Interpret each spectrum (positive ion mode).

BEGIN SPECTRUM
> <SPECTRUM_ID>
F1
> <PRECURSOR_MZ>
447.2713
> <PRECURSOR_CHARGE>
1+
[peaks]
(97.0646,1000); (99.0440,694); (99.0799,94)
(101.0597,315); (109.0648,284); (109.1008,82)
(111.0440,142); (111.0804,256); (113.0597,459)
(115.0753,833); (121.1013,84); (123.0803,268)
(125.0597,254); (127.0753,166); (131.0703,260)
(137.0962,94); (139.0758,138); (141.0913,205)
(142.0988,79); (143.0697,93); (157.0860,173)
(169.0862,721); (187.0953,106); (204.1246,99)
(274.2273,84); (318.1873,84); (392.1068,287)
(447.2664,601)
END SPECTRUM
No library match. No confident formula. Fragments with one fitting formula: 157.0860 C8H13O3+, 141.0913 C8H13O2+, 139.0758 C8H11O2+, 137.0962 C9H13O+, 131.0703 C6H11O3+, 127.0753 C7H11O2+, 125.0597 C7H9O2+, 121.1013 C9H13+, 115.0753 C6H11O2+, 113.0597 C6H9O2+, 111.0804 C7H11O+, 111.0440 C6H7O2+, 109.1008 C8H13+, 109.0648 C7H9O+, 101.0597 C5H9O2+, 99.0440 C5H7O2+. Retention time: 240 s.

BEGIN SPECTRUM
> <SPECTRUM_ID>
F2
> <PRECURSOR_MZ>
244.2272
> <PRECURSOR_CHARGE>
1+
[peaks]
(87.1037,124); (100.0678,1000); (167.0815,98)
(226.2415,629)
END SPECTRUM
Tentative composition C14H30NO2+. A better scan would help confirm this. Some main peaks are unassigned, so the spectrum may be mixed. Retention time: 242 s.

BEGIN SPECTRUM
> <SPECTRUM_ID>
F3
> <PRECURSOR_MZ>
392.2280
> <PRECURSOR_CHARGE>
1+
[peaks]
(93.0698,331) (C7H9+); (95.0854,390) (C7H11+); (97.0645,889) (C6H9O+)
(99.0440,1000) (C5H7O2+); (101.0594,230) (C5H9O2+); (109.0648,211) (C7H9O+)
(109.1008,249) (C8H13+); (111.0442,214) (C6H7O2+); (111.0813,255) (C7H11O+)
(113.0596,607) (C6H9O2+); (115.0753,541) (C6H11O2+); (119.0850,202) (C9H11+)
(121.1017,188) (C9H13+); (123.0803,228) (C8H11O+); (123.1163,233) (C9H15+)
(127.0749,198) (C7H11O2+); (131.0706,261) (C6H11O3+); (135.1174,170) (C10H15+)
(137.0957,160) (C9H13O+); (141.0910,212) (C8H13O2+); (149.0234,291) (C8H5O3+)
(157.0868,214) (C8H13O3+); (169.0865,123) (C9H13O3+); (189.1638,273) (C14H21+)
(213.1655,213); (231.2083,125); (294.0321,151)
(307.9362,146)
END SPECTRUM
Tentative composition C18H34NO8+. (p = 0.64). Retention time: 243 s.

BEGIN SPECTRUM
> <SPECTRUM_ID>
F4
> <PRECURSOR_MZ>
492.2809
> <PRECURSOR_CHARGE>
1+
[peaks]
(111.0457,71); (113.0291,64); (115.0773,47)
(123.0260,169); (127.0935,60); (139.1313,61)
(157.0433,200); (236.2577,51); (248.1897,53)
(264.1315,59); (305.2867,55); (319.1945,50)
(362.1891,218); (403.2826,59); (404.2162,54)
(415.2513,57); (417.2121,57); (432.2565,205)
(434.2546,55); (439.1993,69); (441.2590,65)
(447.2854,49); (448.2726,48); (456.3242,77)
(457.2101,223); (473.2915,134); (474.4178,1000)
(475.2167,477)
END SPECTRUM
Ion formula C23H42NO10+; adduct and structure open. A better scan would help confirm this. Some main peaks are unassigned, so the spectrum may be mixed. Retention time: 245 s.

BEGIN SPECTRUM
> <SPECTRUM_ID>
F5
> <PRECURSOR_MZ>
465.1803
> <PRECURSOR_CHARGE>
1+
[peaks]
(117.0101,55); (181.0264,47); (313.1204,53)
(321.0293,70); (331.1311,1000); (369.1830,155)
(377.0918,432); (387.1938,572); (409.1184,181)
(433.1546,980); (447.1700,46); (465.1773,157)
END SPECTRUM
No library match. Candidate ion formulas, none certain: C20H35O8P2+ 0.58. If right, neutral C20H34O8P2, [M+H]+. If C20H35O8P2+: peaks explained: 447.1700 C20H33O7P2+, 433.1546 C19H31O7P2+, 409.1184 C16H27O8P2+, 377.0918 C15H23O7P2+, 369.1830 C19H30O5P+, 321.0293 C11H15O7P2+, 313.1204 C15H22O5P+, 181.0264 C5H10O5P+. Losses from the precursor: CH4O to 433.1546, C4H8 to 409.1184. Retention time: 246 s.

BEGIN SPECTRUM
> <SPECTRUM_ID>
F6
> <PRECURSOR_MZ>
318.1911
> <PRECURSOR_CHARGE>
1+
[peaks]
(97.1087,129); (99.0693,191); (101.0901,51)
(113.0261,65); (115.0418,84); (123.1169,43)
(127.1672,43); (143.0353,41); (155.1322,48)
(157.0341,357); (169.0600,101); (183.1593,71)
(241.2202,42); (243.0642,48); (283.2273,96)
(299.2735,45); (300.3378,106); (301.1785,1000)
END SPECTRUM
Ion formula C15H28NO6+; adduct and structure open. A better scan would help confirm this. Some main peaks are unassigned, so the spectrum may be mixed. Retention time: 247 s.

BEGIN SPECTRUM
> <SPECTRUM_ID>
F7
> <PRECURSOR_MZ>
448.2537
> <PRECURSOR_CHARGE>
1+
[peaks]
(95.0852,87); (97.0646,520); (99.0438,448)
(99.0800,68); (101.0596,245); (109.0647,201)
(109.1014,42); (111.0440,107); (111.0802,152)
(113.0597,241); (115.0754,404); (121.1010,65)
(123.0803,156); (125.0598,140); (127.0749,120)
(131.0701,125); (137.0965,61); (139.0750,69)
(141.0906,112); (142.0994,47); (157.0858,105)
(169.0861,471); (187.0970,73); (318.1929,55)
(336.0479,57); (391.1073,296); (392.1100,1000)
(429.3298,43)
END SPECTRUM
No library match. No confident formula. Fragments with one fitting formula: 157.0858 C8H13O3+, 137.0965 C9H13O+, 125.0598 C7H9O2+, 123.0803 C8H11O+, 121.1010 C9H13+, 115.0754 C6H11O2+, 113.0597 C6H9O2+, 111.0440 C6H7O2+, 109.0647 C7H9O+, 101.0596 C5H9O2+, 95.0852 C7H11+. Retention time: 255 s.

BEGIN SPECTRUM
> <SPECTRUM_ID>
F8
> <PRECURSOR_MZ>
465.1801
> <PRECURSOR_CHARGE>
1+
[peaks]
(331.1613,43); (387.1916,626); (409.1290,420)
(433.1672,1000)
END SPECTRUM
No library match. Candidate ion formulas, none certain: C21H29N4O6S+ 0.29. Retention time: 257 s.

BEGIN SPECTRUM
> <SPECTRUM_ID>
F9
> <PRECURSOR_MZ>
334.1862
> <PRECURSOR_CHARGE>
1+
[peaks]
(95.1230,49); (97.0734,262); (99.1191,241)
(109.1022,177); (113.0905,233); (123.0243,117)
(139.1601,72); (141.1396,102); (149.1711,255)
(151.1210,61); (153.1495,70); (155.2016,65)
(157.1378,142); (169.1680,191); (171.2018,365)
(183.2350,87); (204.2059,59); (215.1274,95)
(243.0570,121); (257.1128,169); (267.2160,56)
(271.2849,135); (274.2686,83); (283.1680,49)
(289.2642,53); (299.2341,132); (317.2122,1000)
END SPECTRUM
Ion formula C15H28NO7+; adduct and structure open. A better scan would help confirm this. Some main peaks are unassigned, so the spectrum may be mixed. Retention time: 258 s.

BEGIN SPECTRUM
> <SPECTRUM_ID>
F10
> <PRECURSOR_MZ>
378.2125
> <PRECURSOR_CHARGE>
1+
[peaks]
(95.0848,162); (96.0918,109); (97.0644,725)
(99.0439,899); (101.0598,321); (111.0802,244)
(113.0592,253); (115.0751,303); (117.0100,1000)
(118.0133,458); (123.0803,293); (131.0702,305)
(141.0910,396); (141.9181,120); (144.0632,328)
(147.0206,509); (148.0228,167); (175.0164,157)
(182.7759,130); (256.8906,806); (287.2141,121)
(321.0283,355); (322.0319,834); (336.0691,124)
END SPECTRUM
Tentative composition C17H32NO8+. A better scan would help confirm this. Retention time: 259 s.

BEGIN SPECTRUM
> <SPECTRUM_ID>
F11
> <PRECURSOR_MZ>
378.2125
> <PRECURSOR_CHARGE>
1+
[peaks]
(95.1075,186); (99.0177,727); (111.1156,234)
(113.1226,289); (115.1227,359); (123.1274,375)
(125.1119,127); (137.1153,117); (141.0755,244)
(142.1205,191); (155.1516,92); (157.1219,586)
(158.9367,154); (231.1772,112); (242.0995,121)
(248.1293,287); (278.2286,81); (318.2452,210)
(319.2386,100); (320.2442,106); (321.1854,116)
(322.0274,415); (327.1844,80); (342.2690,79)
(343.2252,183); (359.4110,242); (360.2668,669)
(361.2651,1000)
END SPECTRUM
Tentative composition C17H32NO8+. A better scan would help confirm this. Some main peaks are unassigned, so the spectrum may be mixed. Retention time: 260 s.

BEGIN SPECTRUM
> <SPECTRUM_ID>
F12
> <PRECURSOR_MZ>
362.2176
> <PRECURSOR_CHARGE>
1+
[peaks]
(93.0701,81) (C7H9+); (94.9897,76); (95.0859,156) (C7H11+)
(97.0647,797) (C6H9O+); (99.0439,1000) (C5H7O2+); (101.0596,442) (C5H9O2+)
(107.0854,69) (C8H11+); (109.0644,133) (C7H9O+); (109.1015,110) (C8H13+)
(111.0800,201) (C7H11O+); (113.0598,537) (C6H9O2+); (115.0751,329) (C6H11O2+)
(121.0823,64); (123.0808,349) (C8H11O+); (127.0753,82) (C7H11O2+)
(131.0707,169) (C6H11O3+); (132.1385,155); (137.0962,156) (C9H13O+)
(141.0912,185) (C8H13O2+); (157.0860,278) (C8H13O3+); (158.0657,73)
(181.0874,85); (252.0526,71); (260.8680,82)
(338.9000,74)
END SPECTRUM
C17H32NO7+; most likely C17H28O7 as [M+NH4]+. No structure assigned. (p = 0.80). Retention time: 261 s.

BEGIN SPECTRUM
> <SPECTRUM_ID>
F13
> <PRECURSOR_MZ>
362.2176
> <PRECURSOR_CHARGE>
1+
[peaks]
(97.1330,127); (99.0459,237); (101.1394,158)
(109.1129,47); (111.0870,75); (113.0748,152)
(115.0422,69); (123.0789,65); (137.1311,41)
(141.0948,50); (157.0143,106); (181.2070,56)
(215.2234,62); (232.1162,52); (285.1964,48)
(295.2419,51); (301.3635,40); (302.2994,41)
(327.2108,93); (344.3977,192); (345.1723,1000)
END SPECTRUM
Ion formula C17H32NO7+; adduct and structure open. A better scan would help confirm this. Some main peaks are unassigned, so the spectrum may be mixed. Retention time: 261 s.

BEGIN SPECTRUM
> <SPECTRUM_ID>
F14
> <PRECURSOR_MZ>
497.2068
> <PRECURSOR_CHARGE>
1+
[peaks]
(97.0048,174) (CH6O3P+); (149.0365,62) (C5H10O3P+); (167.0471,84) (C5H12O4P+)
(189.0314,193) (C7H10O4P+); (197.0578,510) (C6H14O5P+); (241.0629,125) (C11H14O4P+)
(245.0941,1000) (C11H18O4P+); (301.1567,360) (C15H26O4P+ (C6H13O5P lost)); (391.1076,65)
(401.2094,538) (C20H34O6P+ (CH5O3P lost)); (419.2202,156); (447.1700,121) (C20H33O7P2+ (CH6O2 lost))
END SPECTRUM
Tentative composition C21H39O9P2+. (p = 0.51). Retention time: 264 s.

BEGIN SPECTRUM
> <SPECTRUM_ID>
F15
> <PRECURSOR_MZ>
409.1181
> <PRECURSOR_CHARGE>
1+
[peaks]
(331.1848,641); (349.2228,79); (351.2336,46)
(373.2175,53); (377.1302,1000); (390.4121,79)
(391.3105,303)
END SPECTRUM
Likely metal adduct ion. A better scan would help confirm this. (p = 0.79). Retention time: 266 s.

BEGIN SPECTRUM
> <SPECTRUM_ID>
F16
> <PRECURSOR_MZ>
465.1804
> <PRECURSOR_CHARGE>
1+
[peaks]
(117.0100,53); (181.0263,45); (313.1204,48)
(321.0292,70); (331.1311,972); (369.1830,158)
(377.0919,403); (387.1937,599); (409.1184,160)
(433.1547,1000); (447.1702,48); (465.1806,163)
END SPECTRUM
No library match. Candidate ion formulas, none certain: C20H35O8P2+ 0.55. If right, neutral C20H34O8P2, [M+H]+. If C20H35O8P2+: peaks explained: 447.1702 C20H33O7P2+, 433.1547 C19H31O7P2+, 409.1184 C16H27O8P2+, 377.0919 C15H23O7P2+, 369.1830 C19H30O5P+, 321.0292 C11H15O7P2+, 313.1204 C15H22O5P+, 181.0263 C5H10O5P+. Losses from the precursor: CH4O to 433.1547, C4H8 to 409.1184. Retention time: 266 s.

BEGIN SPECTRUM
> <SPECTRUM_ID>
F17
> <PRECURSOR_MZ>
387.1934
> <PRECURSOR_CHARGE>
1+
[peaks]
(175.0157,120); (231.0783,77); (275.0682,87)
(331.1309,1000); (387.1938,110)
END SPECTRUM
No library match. Candidate ion formulas, none certain: C19H32O6P+ 0.38. Losses from the precursor: C4H8 to 331.1309. Retention time: 267 s.

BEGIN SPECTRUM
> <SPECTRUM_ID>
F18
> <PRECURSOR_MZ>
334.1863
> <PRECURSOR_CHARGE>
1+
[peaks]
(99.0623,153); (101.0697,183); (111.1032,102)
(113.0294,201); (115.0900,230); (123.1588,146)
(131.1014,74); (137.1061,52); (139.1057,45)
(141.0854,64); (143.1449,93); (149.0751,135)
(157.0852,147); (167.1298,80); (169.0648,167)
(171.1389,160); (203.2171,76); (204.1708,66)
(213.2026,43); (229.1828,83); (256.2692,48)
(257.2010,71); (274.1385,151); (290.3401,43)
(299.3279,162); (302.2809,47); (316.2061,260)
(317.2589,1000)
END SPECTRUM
Tentative composition C15H28NO7+. A better scan would help confirm this. Some main peaks are unassigned, so the spectrum may be mixed. Retention time: 268 s.

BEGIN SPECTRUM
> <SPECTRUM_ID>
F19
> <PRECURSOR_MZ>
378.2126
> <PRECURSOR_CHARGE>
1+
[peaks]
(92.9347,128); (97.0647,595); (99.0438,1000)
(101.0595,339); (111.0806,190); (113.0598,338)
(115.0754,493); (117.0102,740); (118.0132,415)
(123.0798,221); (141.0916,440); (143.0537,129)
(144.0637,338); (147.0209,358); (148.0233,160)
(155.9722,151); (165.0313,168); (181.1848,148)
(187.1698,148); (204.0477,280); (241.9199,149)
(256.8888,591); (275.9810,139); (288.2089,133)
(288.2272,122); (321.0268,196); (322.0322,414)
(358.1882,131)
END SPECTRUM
Tentative composition C17H32NO8+. A better scan would help confirm this. Retention time: 270 s.

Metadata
MS platform: LTQ Velos ETD
Run type: pooled QC
Method: LC-MS/MS lipidomics positive mode
Study: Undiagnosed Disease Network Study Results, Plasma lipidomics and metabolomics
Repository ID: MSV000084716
